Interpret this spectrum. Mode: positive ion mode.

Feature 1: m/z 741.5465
95.0841	6,
146.9756	17,
155.1779	5 [C11H23+],
180.0927	6,
184.0690	26,
185.0760	7,
200.9472	11,
218.0707	5,
242.1102	5,
336.9197	9,
536.5077	8,
558.3710	7,
558.4891	100,
559.4915	47,
560.4984	30,
561.5120	7,
564.4003	5,
639.4788	8,
682.2582	5,
682.4786	75 [C36H70NNaO7P+],
683.4050	7,
683.4861	45,
684.4337	7,
684.4926	18 [C36H72NNaO7P+],
741.5494	31 [precursor]
Ion C39H79N2NaO7P+, likely [M+Na]+ of C39H79N2O7P; structure open. This scan alone may not settle the call. Retention 8.4 min.

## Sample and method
Source given for the study: animalia
Acquired on: maXis
Preparation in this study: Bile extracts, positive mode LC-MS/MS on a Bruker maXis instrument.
Material: bile
Method: positive mode LC-MS/MS, maXis
Data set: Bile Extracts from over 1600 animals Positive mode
Keywords: Bile Acids, Animals, Bile Salts
Repository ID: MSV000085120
